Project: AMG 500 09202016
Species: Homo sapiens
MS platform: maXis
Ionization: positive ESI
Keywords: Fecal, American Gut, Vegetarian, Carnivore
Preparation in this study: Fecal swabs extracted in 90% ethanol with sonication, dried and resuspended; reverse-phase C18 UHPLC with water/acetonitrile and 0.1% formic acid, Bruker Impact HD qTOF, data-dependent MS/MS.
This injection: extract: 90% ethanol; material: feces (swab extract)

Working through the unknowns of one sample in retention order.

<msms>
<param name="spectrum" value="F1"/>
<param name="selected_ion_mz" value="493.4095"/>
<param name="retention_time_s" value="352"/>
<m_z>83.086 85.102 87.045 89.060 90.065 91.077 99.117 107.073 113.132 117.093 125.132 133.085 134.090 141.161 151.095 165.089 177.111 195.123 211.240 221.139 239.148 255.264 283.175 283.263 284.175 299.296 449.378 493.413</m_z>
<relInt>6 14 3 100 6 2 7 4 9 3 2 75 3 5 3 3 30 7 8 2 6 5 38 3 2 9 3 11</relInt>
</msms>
Ion C27H57O7+, likely [M+H]+ of C27H56O7; structure open. A better scan would help confirm this. (p = 0.87).
Candidates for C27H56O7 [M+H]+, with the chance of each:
CCCCCCCCCCCCCCCOCCOCCOCCOCCOCCOCCO 0.36
not listed 0.64

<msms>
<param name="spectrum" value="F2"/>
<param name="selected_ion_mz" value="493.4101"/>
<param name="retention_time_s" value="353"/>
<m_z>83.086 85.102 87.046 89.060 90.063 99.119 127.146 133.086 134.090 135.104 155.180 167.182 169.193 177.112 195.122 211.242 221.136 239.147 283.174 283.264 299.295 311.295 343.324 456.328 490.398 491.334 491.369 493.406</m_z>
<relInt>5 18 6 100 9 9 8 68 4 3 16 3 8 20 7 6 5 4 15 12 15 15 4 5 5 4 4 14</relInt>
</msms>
Fragments: 283.174 C12H27O7+, 155.180 C11H23+, 85.102 C6H13+. [M+H]+ of C27H56O7; a weak lead is CCCCCCCCCCCCCCCOCCOCCOCCOCCOCCOCCO or something close to it. (p = 0.51).
Candidates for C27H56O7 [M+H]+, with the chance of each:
CCCCCCCCCCCCCCCOCCOCCOCCOCCOCCOCCO 0.51
not listed 0.49

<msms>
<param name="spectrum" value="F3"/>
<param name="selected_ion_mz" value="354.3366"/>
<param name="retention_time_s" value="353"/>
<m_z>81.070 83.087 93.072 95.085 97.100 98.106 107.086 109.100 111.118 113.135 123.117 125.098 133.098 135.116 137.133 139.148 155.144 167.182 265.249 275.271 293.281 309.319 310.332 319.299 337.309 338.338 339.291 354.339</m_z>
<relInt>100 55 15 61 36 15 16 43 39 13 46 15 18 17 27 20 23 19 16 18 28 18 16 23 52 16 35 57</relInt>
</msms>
Losses from the precursor: NH3 to 337.309, H2O + NH3 to 319.299. Small ions: 123.117 C9H15+, 95.085 C7H11+, 81.070 C6H9+.

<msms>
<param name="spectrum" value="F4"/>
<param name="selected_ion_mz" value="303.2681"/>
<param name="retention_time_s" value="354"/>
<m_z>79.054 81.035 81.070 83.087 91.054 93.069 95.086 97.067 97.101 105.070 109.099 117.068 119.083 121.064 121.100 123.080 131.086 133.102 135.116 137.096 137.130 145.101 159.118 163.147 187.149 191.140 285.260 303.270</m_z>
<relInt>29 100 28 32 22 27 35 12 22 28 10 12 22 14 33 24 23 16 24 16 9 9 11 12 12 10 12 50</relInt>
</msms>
Small ions: 105.070 C8H9+, 95.086 C7H11+, 79.054 C6H7+.

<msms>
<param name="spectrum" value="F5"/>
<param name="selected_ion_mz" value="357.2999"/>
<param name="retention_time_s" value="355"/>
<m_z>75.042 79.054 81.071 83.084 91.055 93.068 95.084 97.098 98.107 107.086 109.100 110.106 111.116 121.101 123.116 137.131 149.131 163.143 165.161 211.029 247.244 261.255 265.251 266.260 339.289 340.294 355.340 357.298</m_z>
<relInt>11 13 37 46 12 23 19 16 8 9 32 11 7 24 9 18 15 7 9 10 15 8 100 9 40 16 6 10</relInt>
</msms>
Composition C21H41O4+; not identified further. A better scan would help confirm this.

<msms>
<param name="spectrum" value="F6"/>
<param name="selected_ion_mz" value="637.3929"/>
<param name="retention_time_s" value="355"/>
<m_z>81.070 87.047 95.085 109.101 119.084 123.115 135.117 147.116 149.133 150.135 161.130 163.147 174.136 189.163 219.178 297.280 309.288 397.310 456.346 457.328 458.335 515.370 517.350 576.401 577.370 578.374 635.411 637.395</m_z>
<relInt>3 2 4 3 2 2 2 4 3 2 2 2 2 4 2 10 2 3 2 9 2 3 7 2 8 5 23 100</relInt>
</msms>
Main product ions: 297.280 C19H37O2+, 189.163 C14H21+, 95.085 C7H11+. Tentative composition C35H57O10+.

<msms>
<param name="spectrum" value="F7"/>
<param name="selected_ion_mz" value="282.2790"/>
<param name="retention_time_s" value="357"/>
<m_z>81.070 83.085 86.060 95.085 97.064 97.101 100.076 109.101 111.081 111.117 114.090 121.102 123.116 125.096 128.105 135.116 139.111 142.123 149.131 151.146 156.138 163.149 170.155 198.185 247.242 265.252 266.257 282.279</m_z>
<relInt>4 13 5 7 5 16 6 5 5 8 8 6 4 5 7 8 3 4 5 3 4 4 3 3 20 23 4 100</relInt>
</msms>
Fragments: 265.252 C18H33O+, 247.242 C18H31+, 114.090 C6H12NO+, 111.117 C8H15+, 97.101 C7H13+, 83.085 C6H11+. Tentatively the lipid FA 18:1 amide (C18H35NO, [M+H]+). (p = 0.52)

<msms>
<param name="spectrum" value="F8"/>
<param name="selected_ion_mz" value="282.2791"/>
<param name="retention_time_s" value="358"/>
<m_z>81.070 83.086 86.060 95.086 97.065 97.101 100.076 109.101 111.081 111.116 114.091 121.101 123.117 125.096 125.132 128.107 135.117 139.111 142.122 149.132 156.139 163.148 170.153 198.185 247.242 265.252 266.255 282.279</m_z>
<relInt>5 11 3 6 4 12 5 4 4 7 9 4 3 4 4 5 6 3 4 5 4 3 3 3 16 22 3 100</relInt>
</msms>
Peaks explained: 265.252 C18H33O+, 247.242 C18H31+, 97.101 C7H13+, 83.086 C6H11+. Tentatively the lipid FA 18:1 amide (C18H35NO, [M+H]+). (p = 0.52)

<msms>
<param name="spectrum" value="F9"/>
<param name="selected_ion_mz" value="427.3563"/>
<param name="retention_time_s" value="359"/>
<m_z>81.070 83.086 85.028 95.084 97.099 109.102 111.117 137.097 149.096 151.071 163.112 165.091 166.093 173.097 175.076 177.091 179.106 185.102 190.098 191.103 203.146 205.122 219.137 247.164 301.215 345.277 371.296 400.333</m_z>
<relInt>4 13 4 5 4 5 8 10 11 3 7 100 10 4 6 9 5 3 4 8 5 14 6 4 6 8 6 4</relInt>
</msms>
Tentative formulas, best first: C29H47O2+ (score 0.74, explains 62%). Assuming C29H47O2+: peaks explained: 205.122 C13H17O2+, 165.091 C10H13O2+.

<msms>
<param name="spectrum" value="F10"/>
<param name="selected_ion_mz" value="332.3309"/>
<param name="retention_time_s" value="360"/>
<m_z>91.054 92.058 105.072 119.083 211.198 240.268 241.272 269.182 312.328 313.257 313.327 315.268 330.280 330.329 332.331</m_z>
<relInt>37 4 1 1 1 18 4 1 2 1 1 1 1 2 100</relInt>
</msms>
[M]+ of C23H42N; probably Benzyl-dimethyl-tetradecylammonium, CCCCCCCCCCCCCC[N+](C)(C)Cc1ccccc1 or a near isomer. A better scan would help confirm this. (p = 0.77).
Candidates, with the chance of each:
Benzyl-dimethyl-tetradecylammonium, CCCCCCCCCCCCCC[N+](C)(C)Cc1ccccc1 as [M]+ 0.30
Piptamine(antibiotic), CCCCCCCCCCCCCCCN(C)Cc1ccccc1 as [M+H]+ 0.03
not listed 0.67

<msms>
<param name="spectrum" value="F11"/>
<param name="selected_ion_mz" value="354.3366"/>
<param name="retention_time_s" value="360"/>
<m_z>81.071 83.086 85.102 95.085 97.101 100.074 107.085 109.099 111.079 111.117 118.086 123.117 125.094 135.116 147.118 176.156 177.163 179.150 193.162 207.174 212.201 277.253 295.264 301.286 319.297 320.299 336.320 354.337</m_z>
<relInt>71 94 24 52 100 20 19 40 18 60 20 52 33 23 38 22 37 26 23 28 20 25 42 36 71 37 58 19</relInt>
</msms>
Assigned ions: 97.101 C7H13+, 83.086 C6H11+, 81.071 C6H9+. Composition C22H44NO2+; not identified further.

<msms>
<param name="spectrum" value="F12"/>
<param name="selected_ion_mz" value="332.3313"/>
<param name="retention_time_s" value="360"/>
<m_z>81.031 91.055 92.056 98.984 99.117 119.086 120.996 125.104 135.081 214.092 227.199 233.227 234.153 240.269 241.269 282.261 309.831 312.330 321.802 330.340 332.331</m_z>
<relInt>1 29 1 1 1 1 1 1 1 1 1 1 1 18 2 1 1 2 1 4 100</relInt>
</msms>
[M]+ of C23H42N; a weak lead is Benzyl-dimethyl-tetradecylammonium, CCCCCCCCCCCCCC[N+](C)(C)Cc1ccccc1 or something close to it. A better scan would help confirm this. (p = 0.52).
Candidates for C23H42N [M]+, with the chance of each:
Benzyl-dimethyl-tetradecylammonium, CCCCCCCCCCCCCC[N+](C)(C)Cc1ccccc1 0.52
not listed 0.48

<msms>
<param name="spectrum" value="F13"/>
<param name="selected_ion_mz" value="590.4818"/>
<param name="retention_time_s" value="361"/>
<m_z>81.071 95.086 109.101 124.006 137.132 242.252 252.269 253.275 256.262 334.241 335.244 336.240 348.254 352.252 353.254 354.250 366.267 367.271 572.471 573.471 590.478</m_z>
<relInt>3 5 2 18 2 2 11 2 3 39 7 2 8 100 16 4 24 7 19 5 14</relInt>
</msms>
Peaks explained: 572.471 C33H66NO4S+, 366.267 C18H40NO4S+, 352.252 C17H38NO4S+, 334.241 C17H36NO3S+. Ion C33H68NO5S+, likely [M+H]+ of C33H67NO5S; structure open. Class: Fatty Acyls. (p = 0.97).
Candidates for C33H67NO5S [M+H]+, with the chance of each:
2-(hexadecanoylamino)-3-hydroxyheptadecane-1-sulfonic acid, CCCCCCCCCCCCCCCC(=O)NC(CS(=O)(=O)O)C(O)CCCCCCCCCCCCCC 0.18
not listed 0.82

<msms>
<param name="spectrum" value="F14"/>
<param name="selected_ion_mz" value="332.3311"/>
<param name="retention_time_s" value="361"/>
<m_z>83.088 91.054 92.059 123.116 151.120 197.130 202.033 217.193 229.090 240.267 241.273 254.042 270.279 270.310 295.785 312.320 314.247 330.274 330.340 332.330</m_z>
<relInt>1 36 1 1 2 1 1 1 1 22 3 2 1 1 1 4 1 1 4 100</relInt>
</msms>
[M]+ of C23H42N; a weak lead is Benzyl-dimethyl-tetradecylammonium, CCCCCCCCCCCCCC[N+](C)(C)Cc1ccccc1 or something close to it. A better scan would help confirm this. (p = 0.52).
Candidates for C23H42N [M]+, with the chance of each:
Benzyl-dimethyl-tetradecylammonium, CCCCCCCCCCCCCC[N+](C)(C)Cc1ccccc1 0.52
not listed 0.48

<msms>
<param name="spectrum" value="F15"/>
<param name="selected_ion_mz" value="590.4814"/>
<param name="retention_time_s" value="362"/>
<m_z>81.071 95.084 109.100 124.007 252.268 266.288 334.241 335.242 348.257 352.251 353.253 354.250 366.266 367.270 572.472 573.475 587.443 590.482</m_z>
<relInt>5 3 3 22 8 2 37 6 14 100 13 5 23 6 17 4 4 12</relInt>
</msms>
Assigned ions: 366.266 C18H40NO4S+, 352.251 C17H38NO4S+, 334.241 C17H36NO3S+. Ion C33H68NO5S+, likely [M+H]+ of C33H67NO5S; structure open. (p = 0.97).
Candidates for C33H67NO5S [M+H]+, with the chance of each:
2-(hexadecanoylamino)-3-hydroxyheptadecane-1-sulfonic acid, CCCCCCCCCCCCCCCC(=O)NC(CS(=O)(=O)O)C(O)CCCCCCCCCCCCCC 0.18
not listed 0.82

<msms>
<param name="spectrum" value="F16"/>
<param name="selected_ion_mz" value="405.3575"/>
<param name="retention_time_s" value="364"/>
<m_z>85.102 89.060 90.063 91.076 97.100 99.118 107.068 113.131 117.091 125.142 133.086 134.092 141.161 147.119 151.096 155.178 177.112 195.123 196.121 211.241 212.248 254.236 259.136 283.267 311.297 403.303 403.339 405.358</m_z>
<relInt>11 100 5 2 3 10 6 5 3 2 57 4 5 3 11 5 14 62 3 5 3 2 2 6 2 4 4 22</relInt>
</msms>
Main product ions: 195.123 C8H19O5+, 151.096 C6H15O4+. [M+H]+ of C23H48O5; a weak lead is 2-[2-[2-(2-pentadecoxyethoxy)ethoxy]ethoxy]ethanol, CCCCCCCCCCCCCCCOCCOCCOCCOCCO or something close to it. Class: Organooxygen compounds. (p = 0.67).
Candidates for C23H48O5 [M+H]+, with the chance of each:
2-[2-[2-(2-pentadecoxyethoxy)ethoxy]ethoxy]ethanol, CCCCCCCCCCCCCCCOCCOCCOCCOCCO 0.67
not listed 0.33

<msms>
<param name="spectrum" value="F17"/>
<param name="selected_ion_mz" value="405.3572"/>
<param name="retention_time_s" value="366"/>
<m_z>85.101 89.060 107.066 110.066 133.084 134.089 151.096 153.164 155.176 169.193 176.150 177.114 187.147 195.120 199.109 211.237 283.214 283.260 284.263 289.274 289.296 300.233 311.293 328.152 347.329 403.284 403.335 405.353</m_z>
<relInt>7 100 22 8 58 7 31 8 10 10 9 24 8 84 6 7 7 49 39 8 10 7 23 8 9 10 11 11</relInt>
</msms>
Composition C23H49O5+; not identified further. A better scan would help confirm this. Some main peaks are unassigned, so the spectrum may be mixed.

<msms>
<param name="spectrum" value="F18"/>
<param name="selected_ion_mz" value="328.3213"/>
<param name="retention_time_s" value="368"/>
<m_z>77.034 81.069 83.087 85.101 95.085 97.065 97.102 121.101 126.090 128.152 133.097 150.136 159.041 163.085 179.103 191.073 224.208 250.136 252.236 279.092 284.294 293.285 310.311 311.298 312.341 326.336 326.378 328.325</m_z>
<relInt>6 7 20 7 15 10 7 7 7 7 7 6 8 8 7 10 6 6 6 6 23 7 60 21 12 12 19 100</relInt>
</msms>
Losses from the precursor: H2O to 310.311, H2O + NH3 to 293.285. Small ions: 97.065 C6H9O+, 95.085 C7H11+, 85.101 C6H13+.

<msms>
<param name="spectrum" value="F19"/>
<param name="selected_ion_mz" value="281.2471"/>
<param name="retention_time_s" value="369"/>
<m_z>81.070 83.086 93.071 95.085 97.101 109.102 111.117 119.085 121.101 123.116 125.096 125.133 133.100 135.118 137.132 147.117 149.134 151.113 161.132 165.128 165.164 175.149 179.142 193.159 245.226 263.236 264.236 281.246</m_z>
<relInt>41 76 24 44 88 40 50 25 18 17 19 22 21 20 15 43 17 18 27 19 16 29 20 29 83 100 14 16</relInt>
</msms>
Fragment formulas: 263.236 C18H31O+, 245.226 C18H29+, 111.117 C8H15+, 97.101 C7H13+, 95.085 C7H11+, 83.086 C6H11+. Ion C18H33O2+, likely [M+H]+ of C18H32O2; structure open. (p = 0.83)
